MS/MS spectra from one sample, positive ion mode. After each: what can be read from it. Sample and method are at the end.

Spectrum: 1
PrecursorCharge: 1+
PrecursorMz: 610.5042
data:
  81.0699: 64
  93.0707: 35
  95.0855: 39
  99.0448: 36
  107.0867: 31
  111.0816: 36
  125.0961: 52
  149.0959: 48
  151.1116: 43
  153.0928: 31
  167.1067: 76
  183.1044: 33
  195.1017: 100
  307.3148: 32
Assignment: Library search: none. Formula: undetermined. Small ions: 111.0816 C7H11O+, 107.0867 C8H11+, 99.0448 C5H7O2+, 95.0855 C7H11+, 93.0707 C7H9+, 81.0699 C6H9+. RT 387 s.

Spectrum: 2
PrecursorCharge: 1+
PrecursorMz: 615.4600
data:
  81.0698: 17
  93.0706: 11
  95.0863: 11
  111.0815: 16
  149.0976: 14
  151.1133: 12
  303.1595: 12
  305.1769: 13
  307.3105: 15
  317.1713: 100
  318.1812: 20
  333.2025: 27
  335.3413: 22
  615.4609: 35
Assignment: Best ion formula, uncertain: C38H63O6+. RT 387 s.

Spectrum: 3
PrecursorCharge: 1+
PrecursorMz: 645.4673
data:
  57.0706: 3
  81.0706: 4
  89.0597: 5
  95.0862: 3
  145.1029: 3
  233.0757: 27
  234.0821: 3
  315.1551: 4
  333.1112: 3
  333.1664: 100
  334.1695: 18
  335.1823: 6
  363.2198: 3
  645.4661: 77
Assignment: Best ion formula, uncertain: C37H66NaO7+. RT 387 s.
Ranked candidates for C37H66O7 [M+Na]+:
- CCCCCCCCCCC(O)C1CCC(C2CC(O)C(C(O)CCCCCCCCCCCCC3=CC(C)OC3=O)O2)O1: 0.07
- CCCCCCCCCCCCCCC(O)C1CCC(C(O)CCCCCC(=O)CCCCC2CC(CC(C)=O)C(=O)O2)O1 (in silico): 0.04
- CCCCCCCCCCCCC(O)C1CCC(C(O)CC(O)CCCCCCCCCC(=O)CCC2=CC(C)OC2=O)O1: 0.04
- Uvarigrandin A, CCCCCCCCCCC(O)C1CCC(C2CCC(C(O)CCCCCCCCCC(O)CCC3=CC(C)OC3=O)O2)O1: 0.03
- not listed: 0.82
Assigned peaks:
- m/z 645.4661 C37H66NaO7+ (precursor)
- m/z 315.1551 C17H24NaO4+

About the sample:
Organism: Homo sapiens
Mass spectrometer: Q Exactive
Preparation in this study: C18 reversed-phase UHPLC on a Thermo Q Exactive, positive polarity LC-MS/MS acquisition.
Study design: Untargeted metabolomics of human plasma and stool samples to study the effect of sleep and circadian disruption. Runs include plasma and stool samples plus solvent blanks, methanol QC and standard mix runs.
Sample: method: C18 RP-UHPLC, positive mode, Q Exactive; material: feces
Data set: ONR HumanStudy
Tags: Sleep
Repository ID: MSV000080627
